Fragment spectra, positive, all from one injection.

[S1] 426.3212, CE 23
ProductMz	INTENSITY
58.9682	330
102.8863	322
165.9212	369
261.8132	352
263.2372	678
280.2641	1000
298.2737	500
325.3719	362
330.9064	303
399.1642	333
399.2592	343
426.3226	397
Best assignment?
Tentative composition C24H44NO5+. RT = 2.4 min

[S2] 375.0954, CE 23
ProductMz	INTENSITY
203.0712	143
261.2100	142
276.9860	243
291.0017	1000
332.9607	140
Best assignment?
Ranked ion formulas (unconfirmed): C15H20ClN2O7+, score 0.12. RT = 2.4 min

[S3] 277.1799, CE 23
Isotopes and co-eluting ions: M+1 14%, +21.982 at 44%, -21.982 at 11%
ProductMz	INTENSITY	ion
179.1427	37	C12H19O+ loss of C5H6O2
193.1586	19	C13H21O+ loss of C4H4O2
201.1270	23	C14H17O+ loss of C3H8O2
235.1691	47	C15H23O2+ loss of C2H2O
247.2546	15
249.2211	17
262.9702	54
277.1794	1000	C17H25O3+ (precursor)
What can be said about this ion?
Tentative composition C17H25O3+. This scan alone may not settle the call. RT = 2.4 min

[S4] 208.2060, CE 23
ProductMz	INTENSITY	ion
57.0699	8	C4H9+
83.0854	12	C6H11+
85.1011	7	C6H13+
95.0855	17	C7H11+
109.1011	7	C8H13+ loss of C6H13N
124.1121	22	C8H14N+ loss of C6H12
125.0960	12
135.1168	20	C10H15+ loss of C4H11N
152.1432	10	C10H18N+ loss of C4H8
153.1272	20
166.1590	10	C11H20N+ loss of C3H6
191.1798	19	C14H23+ loss of NH3
202.0657	7
208.2059	1000	C14H26N+ (precursor)
Identity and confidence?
Ion C14H26N+, likely [M+H]+ of C14H25N; structure open. RT = 2.5 min.
Possible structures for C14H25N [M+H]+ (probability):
- tetradec-7-enenitrile, CCCCCCC=CCCCCCC#N 0.10
- not listed 0.90

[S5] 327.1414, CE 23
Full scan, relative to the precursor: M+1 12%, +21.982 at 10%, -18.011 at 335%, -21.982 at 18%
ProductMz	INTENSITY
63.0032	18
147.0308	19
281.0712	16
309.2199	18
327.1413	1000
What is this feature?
Tentative composition C14H24NaO7+. This scan alone may not settle the call. RT = 2.5 min

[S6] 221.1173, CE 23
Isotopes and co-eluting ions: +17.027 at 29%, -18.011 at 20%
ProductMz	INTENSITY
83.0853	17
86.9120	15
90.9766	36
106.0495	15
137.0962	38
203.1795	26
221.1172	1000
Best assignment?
Ion formula C13H17O3+; adduct and structure open. This scan alone may not settle the call. RT = 2.5 min

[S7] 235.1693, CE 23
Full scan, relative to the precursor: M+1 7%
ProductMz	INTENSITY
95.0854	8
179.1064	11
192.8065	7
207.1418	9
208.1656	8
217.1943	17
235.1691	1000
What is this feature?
Tentative composition C15H23O2+. RT = 2.5 min

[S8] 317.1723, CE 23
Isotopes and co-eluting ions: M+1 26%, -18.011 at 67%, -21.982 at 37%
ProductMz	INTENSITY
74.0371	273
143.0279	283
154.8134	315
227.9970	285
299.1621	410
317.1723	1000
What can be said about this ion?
Tentative composition C17H26NaO4+. This scan alone may not settle the call. RT = 2.5 min

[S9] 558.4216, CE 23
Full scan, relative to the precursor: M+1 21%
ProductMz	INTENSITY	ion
59.0492	617	C3H7O+
117.0909	1000	C6H13O2+
144.9859	298
155.1345	302
164.7923	376
175.1331	917	C9H19O3+
198.9762	320
369.2792	312
441.6522	335
516.9633	343
What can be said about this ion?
Likely PPG (9), CC(O)COC(C)COC(C)COC(C)COC(C)COC(C)COC(C)COC(C)COC(C)CO (C27H56O10, [M+NH4]+). This scan alone may not settle the call. RT = 2.5 min.
Possible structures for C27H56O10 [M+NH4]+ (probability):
- PPG (9), CC(O)COC(C)COC(C)COC(C)COC(C)COC(C)COC(C)COC(C)COC(C)CO 0.77
- not listed 0.23

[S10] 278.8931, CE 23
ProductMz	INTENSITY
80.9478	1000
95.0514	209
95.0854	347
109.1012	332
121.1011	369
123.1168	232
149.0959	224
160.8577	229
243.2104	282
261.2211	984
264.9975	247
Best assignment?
Unknown. The spectrum may be mixed. RT = 2.5 min

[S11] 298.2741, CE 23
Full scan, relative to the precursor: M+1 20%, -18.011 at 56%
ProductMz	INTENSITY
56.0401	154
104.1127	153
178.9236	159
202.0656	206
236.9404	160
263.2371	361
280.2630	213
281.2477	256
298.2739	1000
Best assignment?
Ion formula C18H36NO2+; adduct and structure open. RT = 2.5 min

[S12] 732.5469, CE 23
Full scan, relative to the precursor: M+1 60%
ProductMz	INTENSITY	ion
80.9480	569
82.9450	215
92.8894	146
115.0758	184	C6H11O2+
117.0910	1000	C6H13O2+
175.1329	514	C9H19O3+
210.0998	146
233.1752	396	C12H25O4+
268.1726	165
517.0760	160
665.0889	154
What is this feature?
Likely PPG (12), CC(O)COC(C)COC(C)COC(C)COC(C)COC(C)COC(C)COC(C)COC(C)COC(C)COC(C)COC(C)CO (C36H74O13, [M+NH4]+). This scan alone may not settle the call. RT = 2.5 min.
Possible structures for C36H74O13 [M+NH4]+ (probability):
- PPG (12), CC(O)COC(C)COC(C)COC(C)COC(C)COC(C)COC(C)COC(C)COC(C)COC(C)COC(C)COC(C)CO 0.79
- not listed 0.21

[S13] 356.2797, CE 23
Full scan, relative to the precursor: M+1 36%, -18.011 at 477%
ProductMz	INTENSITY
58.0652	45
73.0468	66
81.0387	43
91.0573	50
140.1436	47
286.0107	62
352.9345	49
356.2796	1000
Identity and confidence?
Likely siloxane background ion. This scan alone may not settle the call. RT = 2.5 min

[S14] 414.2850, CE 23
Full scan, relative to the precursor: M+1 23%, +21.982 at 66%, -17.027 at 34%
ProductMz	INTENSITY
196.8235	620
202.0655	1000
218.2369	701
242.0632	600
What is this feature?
Tentative composition C22H40NO6+. This ion alone may not settle the call. RT = 2.5 min

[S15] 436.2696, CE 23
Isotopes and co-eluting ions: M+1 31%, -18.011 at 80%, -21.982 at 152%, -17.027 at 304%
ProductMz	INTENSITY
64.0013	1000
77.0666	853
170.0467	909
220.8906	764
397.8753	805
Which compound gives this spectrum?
Tentative composition C24H38NO6+. This ion alone may not settle the call. Much of the strong signal is not assigned to this ion. RT = 2.5 min

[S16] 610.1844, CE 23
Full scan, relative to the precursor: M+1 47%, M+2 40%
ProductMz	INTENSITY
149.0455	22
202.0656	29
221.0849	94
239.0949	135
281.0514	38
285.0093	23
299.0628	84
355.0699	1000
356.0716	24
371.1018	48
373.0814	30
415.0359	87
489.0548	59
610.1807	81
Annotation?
Likely siloxane background ion. RT = 2.5 min

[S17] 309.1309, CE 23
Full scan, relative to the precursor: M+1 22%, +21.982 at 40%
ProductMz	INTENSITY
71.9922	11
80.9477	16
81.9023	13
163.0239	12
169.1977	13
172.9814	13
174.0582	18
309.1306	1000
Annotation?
Tentative composition C14H22NaO6+. This ion alone may not settle the call. RT = 2.5 min

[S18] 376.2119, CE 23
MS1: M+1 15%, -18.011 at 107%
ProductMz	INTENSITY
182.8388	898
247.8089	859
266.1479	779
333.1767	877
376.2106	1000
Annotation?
Tentative composition C21H30NO5+. This ion alone may not settle the call. Much of the strong signal is not assigned to this ion. RT = 2.5 min

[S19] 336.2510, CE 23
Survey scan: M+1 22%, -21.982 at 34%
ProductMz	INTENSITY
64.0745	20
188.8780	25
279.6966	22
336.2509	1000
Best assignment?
Tentative composition C18H35NNaO3+. This ion alone may not settle the call. RT = 2.5 min

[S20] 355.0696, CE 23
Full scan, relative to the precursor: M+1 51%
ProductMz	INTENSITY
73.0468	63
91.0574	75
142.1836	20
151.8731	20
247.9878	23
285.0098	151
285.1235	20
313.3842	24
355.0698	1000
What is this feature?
Likely siloxane background ion. RT = 2.6 min

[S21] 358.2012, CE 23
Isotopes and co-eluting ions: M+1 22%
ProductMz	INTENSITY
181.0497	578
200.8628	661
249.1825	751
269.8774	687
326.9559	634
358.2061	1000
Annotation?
Tentative composition C21H28NO4+. This scan alone may not settle the call. RT = 2.6 min

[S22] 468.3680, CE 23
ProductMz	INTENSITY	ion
147.9256	206
171.0659	255	C8H11O4+
206.8548	187
245.2266	407	C18H29+
263.2373	922	C18H31O+
280.2636	1000	C18H34NO+
298.2738	825	C18H36NO2+
304.7886	202
429.2958	196
450.0829	213
468.3693	811	C27H50NO5+ (precursor)
Which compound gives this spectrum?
Tentative composition C27H50NO5+. The spectrum may be mixed. RT = 2.6 min

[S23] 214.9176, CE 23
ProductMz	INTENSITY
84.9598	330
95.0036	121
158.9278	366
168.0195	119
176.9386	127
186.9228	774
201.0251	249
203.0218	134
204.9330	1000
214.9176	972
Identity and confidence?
Likely inorganic or metal-containing ion. RT = 2.6 min

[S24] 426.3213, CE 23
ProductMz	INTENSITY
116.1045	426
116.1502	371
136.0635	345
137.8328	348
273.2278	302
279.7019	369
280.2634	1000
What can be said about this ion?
Tentative composition C24H44NO5+. RT = 2.6 min

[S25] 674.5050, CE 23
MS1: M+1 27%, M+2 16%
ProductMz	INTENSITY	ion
80.9478	121
115.0755	125	C6H11O2+
117.0909	1000	C6H13O2+
117.9630	110
175.1326	645	C9H19O3+
182.1635	85
214.9128	95
219.2191	109
233.1743	329	C12H25O4+
245.8661	93
291.2165	128	C15H31O5+
307.2248	98
555.8330	89
What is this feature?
[M+NH4]+ of C33H68O12; best candidate, uncertain: PPG (11), CC(O)COC(C)COC(C)COC(C)COC(C)COC(C)COC(C)COC(C)COC(C)COC(C)COC(C)CO. Likely class: Organooxygen compounds. RT = 2.6 min.
Possible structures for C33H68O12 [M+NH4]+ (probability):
- PPG (11), CC(O)COC(C)COC(C)COC(C)COC(C)COC(C)COC(C)COC(C)COC(C)COC(C)COC(C)CO 0.68
- not listed 0.32

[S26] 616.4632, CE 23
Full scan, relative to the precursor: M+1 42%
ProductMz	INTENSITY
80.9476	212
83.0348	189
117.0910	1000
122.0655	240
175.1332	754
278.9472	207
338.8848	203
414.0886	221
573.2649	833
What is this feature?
Ion formula C30H66NO11+; adduct and structure open. This scan alone may not settle the call. RT = 2.6 min

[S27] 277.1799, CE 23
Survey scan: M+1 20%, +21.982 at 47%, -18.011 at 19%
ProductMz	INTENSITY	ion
121.0750	23
179.1432	55	C12H19O+ loss of C5H6O2
221.1177	28	C13H17O3+ loss of C4H8
235.1690	65	C15H23O2+ loss of C2H2O
246.9749	19
259.2063	22
262.9710	53
265.8831	21
277.1795	1000	C17H25O3+ (precursor)
What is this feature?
Ion formula C17H25O3+; adduct and structure open. This scan alone may not settle the call. RT = 2.6 min

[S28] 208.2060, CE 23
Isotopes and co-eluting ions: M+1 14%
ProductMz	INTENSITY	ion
65.9389	5
77.9955	6
85.1012	7	C6H13+
95.0855	13	C7H11+
109.1011	6	C8H13+ loss of C6H13N
124.1119	21	C8H14N+ loss of C6H12
125.0960	9
135.0807	7
135.1166	24	C10H15+ loss of C4H11N
152.1439	8	C10H18N+ loss of C4H8
153.1273	14
191.1802	11	C14H23+ loss of NH3
208.2059	1000	C14H26N+ (precursor)
What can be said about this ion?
Ion C14H26N+, likely [M+H]+ of C14H25N; structure open. RT = 2.6 min.
Possible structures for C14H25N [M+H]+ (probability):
- tetradec-7-enenitrile, CCCCCCC=CCCCCCC#N 0.10
- not listed 0.90

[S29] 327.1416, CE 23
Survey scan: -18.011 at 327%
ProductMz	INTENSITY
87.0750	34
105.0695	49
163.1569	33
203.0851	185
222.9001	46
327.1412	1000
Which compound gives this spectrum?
Tentative composition C14H24NaO7+. This scan alone may not settle the call. RT = 2.6 min

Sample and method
Source: Homo sapiens
Acquired on: Thermo Orbitrap Exploris 240
Study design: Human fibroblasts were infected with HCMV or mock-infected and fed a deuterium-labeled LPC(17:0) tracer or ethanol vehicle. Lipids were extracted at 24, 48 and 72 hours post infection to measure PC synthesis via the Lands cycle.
Treatment: mock infection
Material: cultured fibroblast cells
Strain: HFF-hTERT fibroblasts
Time: 72 hours post infection
Sample metadata: infection status: Uninfected
Data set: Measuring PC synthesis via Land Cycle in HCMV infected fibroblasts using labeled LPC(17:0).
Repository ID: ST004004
